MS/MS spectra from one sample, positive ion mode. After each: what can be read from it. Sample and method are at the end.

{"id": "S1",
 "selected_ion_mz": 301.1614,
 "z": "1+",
 "peakList": {"69.0698": 3, "81.0698": 3, "95.0854": [7, "C7H11+"], "109.1010": 7, "120.0441": 3, "130.0649": 4, "163.0723": [100, "C6H7N6+"], "177.0880": 94, "178.0920": 4, "207.0985": [59, "C8H11N6O+ (C3H10O3 lost)"], "208.1019": 3, "225.1090": [6, "C8H13N6O2+ (C3H8O2 lost)"], "239.1246": [13, "C9H15N6O2+ (C2H6O2 lost)"], "269.1350": [7, "C10H17N6O3+ (CH4O lost)"]}}
Assignment: C11H21N6O4+; most likely C11H20N6O4 as [M+H]+. No structure assigned. Estimated probability 0.88. Eluted at 4.4 min.
Chance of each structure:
  18% COCNc1nc(N(CO)COC)nc(N(CO)COC)n1 as [M+H-H2O]+
  7% COCNc1nc(NC(C)=O)nc(N(COC)COC)n1 as [M+H]+
  6% COCN(CO)c1nc(NCO)nc(N(COC)COC)n1 as [M+H-H2O]+
  4% COCNc1nc(N(C)COC)nc(N(C=O)COC)n1 as [M+H]+
  65% none of these

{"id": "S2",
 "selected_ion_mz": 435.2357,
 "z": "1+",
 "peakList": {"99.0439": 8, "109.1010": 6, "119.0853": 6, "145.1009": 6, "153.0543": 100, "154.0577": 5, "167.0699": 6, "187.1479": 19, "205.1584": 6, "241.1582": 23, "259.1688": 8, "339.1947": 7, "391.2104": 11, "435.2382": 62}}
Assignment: Low-mass fragments fit 153.0543 C8H9O3+, 145.1009 C11H13+, 119.0853 C9H11+, 109.1010 C8H13+, 99.0439 C5H7O2+. Candidate ion formulas, none certain: C24H35O7+ (score 0.37, explains 96%). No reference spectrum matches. Eluted at 4.6 min.

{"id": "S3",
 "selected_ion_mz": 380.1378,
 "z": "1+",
 "peakList": {"91.0540": [51, "C7H7+ benzyl/tropylium"], "132.0804": [100, "C9H10N+"], "133.0838": 5, "323.1167": [24, "C22H15N2O+ (C2H3NO lost)"], "324.1200": 3, "380.1381": [53, "precursor"]}}
Assignment: Likely Benzomalvin B, CN1C(=O)c2ccccc2-n2c(nc3ccccc3c2=O)C1=Cc1ccccc1 (C24H17N3O2, [M+H]+). Class: Pyrimidodiazepines. Estimated probability 0.73. Eluted at 4.6 min.
Chance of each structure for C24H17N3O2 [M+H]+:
  73% Benzomalvin B, CN1C(=O)c2ccccc2-n2c(nc3ccccc3c2=O)C1=Cc1ccccc1
  27% none of these

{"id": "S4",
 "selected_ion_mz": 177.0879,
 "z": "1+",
 "peakList": {"55.0293": [2, "C2H3N2+"], "56.0497": [1, "C3H6N+"], "69.0447": [17, "C3H5N2+"], "80.0237": [1, "C3H2N3+ (C4H7N3 lost)"], "82.0399": [2, "C3H4N3+ (C4H5N3 lost)"], "84.0556": [1, "C3H6N3+ (C4H3N3 lost)"], "94.0398": [1, "C4H4N3+ (C3H5N3 lost)"], "96.0555": [12, "C4H6N3+ (C3H3N3 lost)"], "121.0507": [1, "C5H5N4+ (C2H4N2 lost)"], "123.0663": [4, "C5H7N4+ (C2H2N2 lost)"], "136.0615": [2, "C5H6N5+ (C2H3N lost)"], "148.0614": [3, "C6H6N5+ (CH3N lost)"], "150.0772": [2, "C6H8N5+ (HCN lost)"], "177.0880": [100, "precursor"]}}
Assignment: C7H9N6+; most likely C7H8N6 as [M+H]+. No structure assigned. Estimated probability 0.75. Eluted at 4.4 min.

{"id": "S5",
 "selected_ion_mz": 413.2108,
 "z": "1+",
 "peakList": {"67.0542": [3, "C5H7+"], "79.0541": [2, "C6H7+"], "81.0697": [4, "C6H9+"], "93.0697": [3, "C7H9+"], "95.0854": [4, "C7H11+"], "97.0282": [2, "C5H5O2+"], "107.0853": [3, "C8H11+"], "109.1010": [2, "C8H13+"], "135.1165": [12, "C10H15+"], "153.1271": [3, "C10H17O+"], "161.1322": 2, "189.1633": 2, "381.1845": [4, "C14H26N6NaO5+ (CH4O lost)"], "413.2108": [100, "precursor"]}}
Assignment: Likely Hexa(methoxymethyl)melamine, COCN(COC)c1nc(N(COC)COC)nc(N(COC)COC)n1 or a close isomer (C15H30N6O6, [M+Na]+). This ion alone may not settle the call. Estimated probability 0.70. Eluted at 4.4 min.

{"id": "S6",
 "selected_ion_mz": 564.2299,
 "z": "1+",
 "peakList": {"134.0962": [7, "C9H12N+"], "138.0524": [2, "C5H9NNaO2+"], "184.0365": [1, "C9H7NNaO2+"], "198.1123": [2, "C10H16NO3+"], "202.0471": [14, "C9H9NNaO3+"], "202.0833": [1, "C10H13NNaO2+"], "231.0294": [2, "C12H7O5+"], "311.1207": [2, "C12H20N2NaO6+"], "345.1199": [11, "C19H18N2NaO3+"], "363.1308": [6, "C19H20N2NaO4+"], "403.1828": [3, "C19H28N2NaO6+"], "460.1835": [12, "C24H27N3NaO5+"], "461.1859": 2, "564.2299": [100, "precursor"]}}
Assignment: C28H35N3NaO8+; most likely C28H35N3O8 as [M+Na]+. No structure assigned. Estimated probability 0.73. Eluted at 4.4 min.

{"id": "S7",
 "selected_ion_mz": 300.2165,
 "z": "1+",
 "peakList": {"69.0699": [31, "C5H9+"], "85.0647": [100, "C5H9O+"], "86.0599": [35, "C4H8NO+"], "95.0854": [36, "C7H11+"], "151.1480": [33, "C11H19+"], "155.0449": 37, "167.0449": 30, "179.1429": [25, "C12H19O+"], "197.1534": [25, "C12H21O2+"], "202.0734": 25, "215.1638": [32, "C12H23O3+ (C4H7NO lost)"], "219.0761": 35, "248.0787": 38, "300.2163": [50, "precursor"]}}
Assignment: Ion formula probably C16H30NO4+. Estimated probability 0.83. Eluted at 4.3 min.

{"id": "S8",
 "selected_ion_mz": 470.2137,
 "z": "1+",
 "peakList": {"175.0363": 2, "277.1405": [18, "C14H22NaO4+"], "429.1873": [100, "C22H30NaO7+ (C2H3N lost)"], "430.1908": 14, "447.1982": 3, "470.2137": [9, "precursor"]}}
Assignment: C24H33NNaO7+; most likely C24H33NO7 as [M+Na]+. No structure assigned. A better scan would help confirm this. Estimated probability 0.75. Eluted at 4.2 min.

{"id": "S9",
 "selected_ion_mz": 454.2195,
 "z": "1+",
 "peakList": {"73.0647": 4, "101.0596": 3, "121.0646": 3, "149.0959": 3, "153.0543": [12, "C8H9O3+"], "163.0748": 2, "275.1273": [14, "C16H19O4+"], "276.1308": 4, "355.1508": 2, "395.1817": 3, "413.1925": [100, "C22H30NaO6+ (C2H3N lost)"], "414.1956": 16, "419.2420": 2, "454.2165": [14, "precursor"]}}
Assignment: C24H33NNaO6+; most likely C24H33NO6 as [M+Na]+. No structure assigned. A better scan would help confirm this. Estimated probability 0.86. Eluted at 4.7 min.

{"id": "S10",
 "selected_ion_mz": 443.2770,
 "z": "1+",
 "peakList": {"91.0558": 12, "121.0665": 11, "123.0821": 12, "206.0809": 26, "234.0757": 13, "252.0862": 11, "283.1690": [15, "C19H23O2+"], "311.2001": [14, "C21H27O2+"], "339.1944": [12, "C22H27O3+"], "389.2461": [12, "C27H33O2+ (3 H2O lost)"], "407.2573": [100, "C27H35O3+ (2 H2O lost)"], "408.2605": 17, "425.2675": [49, "C27H37O4+ (H2O lost)"], "443.2778": [54, "precursor"]}}
Assignment: C27H39O5+; most likely C27H38O5 as [M+H]+. No structure assigned. Estimated probability 0.80. Eluted at 4.4 min.
Chance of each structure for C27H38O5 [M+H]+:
  13% CC1CCC2(OC1)OC1CC3C4CC=C5CC(=O)CCC5(C)C4CC(=O)C3(C)C1(O)C2C
  87% none of these

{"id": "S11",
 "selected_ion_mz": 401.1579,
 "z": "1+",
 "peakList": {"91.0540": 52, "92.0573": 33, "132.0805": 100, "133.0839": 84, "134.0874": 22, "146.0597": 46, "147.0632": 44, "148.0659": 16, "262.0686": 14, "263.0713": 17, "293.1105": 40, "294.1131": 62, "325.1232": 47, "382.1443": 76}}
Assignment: Ion formula probably C22H25O7+. A better scan would help confirm this. Some main peaks are unassigned, so the spectrum may be mixed. Eluted at 4.5 min.

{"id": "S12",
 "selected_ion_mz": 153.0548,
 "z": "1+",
 "peakList": {"67.0543": [18, "C5H7+ (C3H2O3 lost)"], "69.0699": [14, "C5H9+ (C3O3 lost)"], "79.0542": [17, "C6H7+ (C2H2O3 lost)"], "83.0490": [21, "C5H7O+ (C3H2O2 lost)"], "88.0230": 23, "93.0698": 33, "107.0854": 44, "110.0599": 59, "111.0440": [58, "C6H7O2+ (C2H2O lost)"], "111.0803": 38, "125.0596": [44, "C7H9O2+ (CO lost)"], "125.0959": 20, "135.0803": 40, "153.0544": [100, "precursor"]}}
Assignment: Ion formula C8H9O3+; adduct and structure open. Estimated probability 1.00. Eluted at 4.3 min.

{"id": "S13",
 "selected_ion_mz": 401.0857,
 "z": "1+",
 "peakList": {"130.0649": 3, "150.0309": 4, "153.0544": [6, "C8H9O3+"], "163.0386": 3, "165.0543": [50, "C9H9O3+"], "179.0336": [5, "C9H7O4+"], "209.0441": [100, "C10H9O5+"], "210.0473": 6, "212.1065": 4, "230.1172": 5, "261.1093": 7, "341.0646": [9, "C18H13O7+ (C2H4O2 lost)"], "369.0594": [5, "C19H13O8+ (CH4O lost)"], "401.0857": [37, "precursor"]}}
Assignment: C20H17O9+; most likely C20H16O9 as [M+H]+. No structure assigned. Estimated probability 0.75. Eluted at 4.4 min.
Chance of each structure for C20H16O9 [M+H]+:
  21% COC(=O)C1Oc2c(c(OC)cc3ccc(=O)oc23)OC1c1ccc(O)c(O)c1
  3% COC(=O)C1Oc2c(OC)cc3ccc(=O)oc3c2OC1c1ccc(O)c(O)c1 (in silico)
  76% none of these

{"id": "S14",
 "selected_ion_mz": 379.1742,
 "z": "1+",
 "peakList": {"119.0853": [10, "C9H11+"], "139.0751": [12, "C8H11O2+"], "147.0802": [15, "C10H11O+"], "153.0543": [100, "C8H9O3+"], "177.0881": 11, "178.0921": 8, "179.0699": [25, "C10H11O3+"], "193.0854": [28, "C11H13O3+"], "208.1020": 9, "245.1168": [34, "C15H17O3+"], "263.1272": [8, "C15H19O4+"], "277.1064": [16, "C15H17O5+"], "319.0705": 21, "379.1738": [74, "precursor"]}}
Assignment: C20H27O7+; most likely C20H26O7 as [M+H]+. No structure assigned. Estimated probability 0.70. Eluted at 4.4 min.
Chance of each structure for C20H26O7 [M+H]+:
  10% COc1cc(CCC(O)CC(O)CCc2ccc(O)c(O)c2)cc(O)c1O
  90% none of these

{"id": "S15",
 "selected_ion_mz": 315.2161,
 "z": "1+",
 "peakList": {"81.0698": [17, "C6H9+"], "95.0854": [77, "C7H11+"], "107.0854": [18, "C8H11+"], "109.1011": [18, "C8H13+"], "121.1010": [11, "C9H13+"], "135.0802": [11, "C9H11O+"], "161.1322": [11, "C12H17+"], "177.0880": 100, "177.1634": [21, "C13H21+"], "201.1635": [28, "C15H21+"], "207.0986": 48, "243.1740": [20, "C17H23O+ (H8O4 lost)"], "261.1844": [46, "C17H25O2+ (3 H2O lost)"], "315.2153": [23, "precursor"]}}
Assignment: C17H31O5+; most likely C17H30O5 as [M+H]+. No structure assigned. Estimated probability 0.86. Eluted at 4.3 min.

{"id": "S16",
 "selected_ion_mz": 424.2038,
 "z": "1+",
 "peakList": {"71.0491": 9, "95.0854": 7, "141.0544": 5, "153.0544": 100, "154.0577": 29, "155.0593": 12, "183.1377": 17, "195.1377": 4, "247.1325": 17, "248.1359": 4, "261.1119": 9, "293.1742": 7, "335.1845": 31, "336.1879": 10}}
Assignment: Low-mass fragments fit 153.0544 C8H9O3+, 95.0854 C7H11+, 71.0491 C4H7O+. Formula: undetermined. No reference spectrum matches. Eluted at 4.3 min.

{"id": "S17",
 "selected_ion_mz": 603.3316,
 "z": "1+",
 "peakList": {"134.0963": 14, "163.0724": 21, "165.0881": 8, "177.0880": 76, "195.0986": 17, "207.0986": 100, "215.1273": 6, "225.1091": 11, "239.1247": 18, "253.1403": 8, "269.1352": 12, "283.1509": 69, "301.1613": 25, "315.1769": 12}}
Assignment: Low-mass fragments fit 134.0963 C9H12N+. Formula: undetermined. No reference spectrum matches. Eluted at 4.3 min.

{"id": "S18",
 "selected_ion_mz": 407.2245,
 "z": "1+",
 "peakList": {"153.0544": [13, "C8H9O3+"], "163.0724": [32, "C6H7N6+"], "177.0880": [87, "C7H9N6+"], "178.0923": 3, "207.0986": [100, "C8H11N6O+"], "208.1016": 5, "239.1247": 13, "253.1404": 13, "269.1353": 20, "283.1509": 40, "284.1542": 3, "301.1615": [6, "C11H21N6O4+"], "315.1771": 4, "345.1871": 3}}
Assignment: C15H31N6O7+; most likely C15H30N6O7 as [M+H]+. No structure assigned. Estimated probability 0.75. Eluted at 4.5 min.
Chance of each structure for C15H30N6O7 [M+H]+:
  49% COCOCN(COC)c1nc(N(CO)COC)nc(N(COC)COC)n1
  51% none of these

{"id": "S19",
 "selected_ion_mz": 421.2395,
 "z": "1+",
 "peakList": {"153.0544": [16, "C8H9O3+"], "177.0880": [100, "C7H9N6+"], "178.0921": 4, "193.1194": 2, "207.0986": [90, "C8H11N6O+"], "208.1018": 4, "233.1167": 2, "253.1404": 6, "283.1509": 54, "284.1536": 3, "301.1613": [4, "C11H21N6O4+"], "329.1927": [6, "C13H25N6O4+ (C3H8O3 lost)"], "359.2029": 3}}
Assignment: Likely COCOCN(COC)c1nc(N(COC)COC)nc(N(COC)COC)n1 (C16H32N6O7, [M+H]+). Class: Organonitrogen compounds. Estimated probability 0.76. Eluted at 4.5 min.
Chance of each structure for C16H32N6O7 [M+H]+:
  76% COCOCN(COC)c1nc(N(COC)COC)nc(N(COC)COC)n1
  24% none of these

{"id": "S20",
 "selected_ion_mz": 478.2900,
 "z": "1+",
 "peakList": {"98.0962": [100, "C6H12N+"], "99.0995": 3, "165.0543": [21, "C9H9O3+"], "171.1489": 4, "189.1595": 3, "211.1800": [8, "C12H23N2O+"], "239.1749": [11, "C13H23N2O2+"], "290.1379": 3, "296.2326": 3, "314.2430": [65, "C16H32N3O3+"], "315.2461": 6, "478.2899": [9, "precursor"]}}
Assignment: C25H40N3O6+; most likely C25H39N3O6 as [M+H]+. No structure assigned. Estimated probability 0.83. Eluted at 4.6 min.

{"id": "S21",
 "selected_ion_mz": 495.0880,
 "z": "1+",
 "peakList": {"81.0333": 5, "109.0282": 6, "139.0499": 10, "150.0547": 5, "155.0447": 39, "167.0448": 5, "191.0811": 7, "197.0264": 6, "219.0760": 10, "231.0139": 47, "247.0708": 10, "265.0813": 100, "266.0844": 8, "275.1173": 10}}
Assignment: Probably not a sample metabolite as such: calcium adduct ion, CaC17H24N2O11Na+. Estimated probability 0.52. Eluted at 4.6 min.

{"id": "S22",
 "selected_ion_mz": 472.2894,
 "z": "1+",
 "peakList": {"81.0698": [16, "C6H9+"], "84.0807": [12, "C5H10N+"], "101.0232": [18, "C4H5O3+"], "102.0912": [13, "C5H12NO+"], "115.0388": [9, "C5H7O3+"], "123.1166": [45, "C9H15+"], "144.1018": [7, "C7H14NO2+"], "145.0493": [7, "C6H9O4+"], "159.0650": [22, "C7H11O4+"], "201.1118": [11, "C10H17O4+"], "216.1227": [100, "C10H18NO4+"], "258.1696": [84, "C13H24NO4+"], "259.1730": 7, "472.2897": [63, "precursor"]}}
Assignment: Ion formula probably C24H42NO8+. A better scan would help confirm this. Estimated probability 0.77. Eluted at 4.5 min.

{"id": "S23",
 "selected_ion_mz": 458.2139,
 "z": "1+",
 "peakList": {"417.1874": [100, "C21H30NaO7+ (C2H3N lost)"], "418.1908": 14, "458.2139": [7, "precursor"]}}
Assignment: Ion formula probably C23H33NNaO7+. This ion alone may not settle the call. Estimated probability 0.52. Eluted at 4.7 min.

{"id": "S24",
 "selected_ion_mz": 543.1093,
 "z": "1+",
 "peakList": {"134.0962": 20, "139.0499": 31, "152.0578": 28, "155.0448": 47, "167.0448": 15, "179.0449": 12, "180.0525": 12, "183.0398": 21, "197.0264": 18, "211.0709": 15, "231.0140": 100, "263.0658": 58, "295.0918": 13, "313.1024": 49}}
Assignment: Low-mass fragments fit 155.0448 C6H7N2O3+, 139.0499 C6H7N2O2+, 134.0962 C9H12N+. Candidate ion formulas, none certain: C22H27N2O10S2+ (score 0.15, explains 100%). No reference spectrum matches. Eluted at 4.5 min.

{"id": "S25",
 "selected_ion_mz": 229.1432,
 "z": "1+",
 "peakList": {"67.0542": [27, "C5H7+"], "81.0697": [9, "C6H9+"], "83.0490": [8, "C5H7O+"], "105.0697": [12, "C8H9+"], "109.1010": [55, "C8H13+"], "121.1010": [8, "C9H13+"], "123.1166": [9, "C9H15+"], "147.1165": [73, "C11H15+ (CH6O4 lost)"], "165.1271": [91, "C11H17O+ (CH2O2 + H2O lost)"], "173.1170": [20, "C9H17O3+ (C3H4O lost)"], "175.1114": [8, "C12H15O+ (3 H2O lost)"], "193.1220": [100, "C12H17O2+ (2 H2O lost)"], "194.1254": 7, "229.1427": [95, "precursor"]}}
Assignment: Likely the lipid FA 12:2;O2 (C12H20O4, [M+H]+). Estimated probability 0.71. Eluted at 4.4 min.

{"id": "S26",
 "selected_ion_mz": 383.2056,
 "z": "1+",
 "peakList": {"111.0802": [25, "C7H11O+"], "121.1010": [26, "C9H13+"], "123.0802": [21, "C8H11O+"], "125.0595": [41, "C7H9O2+"], "137.0959": [24, "C9H13O+"], "217.1220": [26, "C14H17O2+"], "231.0284": 100, "231.1375": [28, "C15H19O2+"], "233.1170": [47, "C14H17O3+"], "251.1272": [30, "C14H19O4+"], "259.0234": 31, "263.1275": [21, "C15H19O4+"], "291.0494": 42, "347.1847": [21, "C20H27O5+ (2 H2O lost)"]}}
Assignment: Ion formula probably C20H31O7+. Estimated probability 0.63. Eluted at 4.3 min.

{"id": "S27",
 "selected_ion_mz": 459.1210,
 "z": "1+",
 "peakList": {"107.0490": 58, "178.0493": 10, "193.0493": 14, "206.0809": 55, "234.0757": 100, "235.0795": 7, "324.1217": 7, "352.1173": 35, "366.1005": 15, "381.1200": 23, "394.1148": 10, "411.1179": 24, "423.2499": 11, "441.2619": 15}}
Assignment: Precursor loses CH4S to 411.1179. Candidate ion formulas, none certain: C22H23N2O7S+ (score 0.66, explains 88%). If right, neutral C22H22N2O7S, [M+H]+. Assuming C22H23N2O7S+: fragments: 411.1179 C21H19N2O7+, 366.1005 C17H20NO6S+, 352.1173 C20H18NO5+, 324.1217 C19H18NO4+, 234.0757 C12H12NO4+, 206.0809 C11H12NO3+, 193.0493 C10H9O4+, 178.0493 C9H8NO3+, 107.0490 C7H7O+. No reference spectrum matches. Eluted at 4.3 min.

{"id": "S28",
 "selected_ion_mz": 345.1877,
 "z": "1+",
 "peakList": {"153.0544": 2, "163.0723": [41, "C6H7N6+"], "177.0880": [100, "C7H9N6+"], "178.0922": 4, "207.0985": 60, "208.1017": 3, "239.1246": [6, "C9H15N6O2+"], "253.1403": [4, "C10H17N6O2+ (C3H8O3 lost)"], "269.1350": [4, "C10H17N6O3+ (C3H8O2 lost)"], "283.1508": [6, "C11H19N6O3+ (C2H6O2 lost)"]}}
Assignment: Ion formula probably C13H25N6O5+. This ion alone may not settle the call. Estimated probability 0.66. Eluted at 4.5 min.

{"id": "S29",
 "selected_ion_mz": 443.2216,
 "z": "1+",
 "peakList": {"123.0803": [3, "C8H11O+"], "177.0880": 9, "207.0987": 7, "311.1998": 4, "339.1951": 3, "381.1848": [17, "C14H26N6NaO5+ (C2H6O2 lost)"], "383.2007": [6, "C14H28N6NaO5+ (C2H4O2 lost)"], "389.2462": 3, "406.2452": 2, "407.2571": 28, "408.2605": 5, "413.2110": [12, "C15H30N6NaO6+ (CH2O lost)"], "425.2673": 9, "443.2220": [100, "precursor"]}}
Assignment: Ion formula C16H32N6NaO7+; adduct and structure open. Estimated probability 0.93. Eluted at 4.5 min.

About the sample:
Study organism: Alternaria
Instrument: Q Exactive
Time: 3 weeks
Method: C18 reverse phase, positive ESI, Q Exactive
Material: fungal culture extract
Extract: ethyl acetate
Data set: Chemical and Genetic Fungal Diversity
Accession: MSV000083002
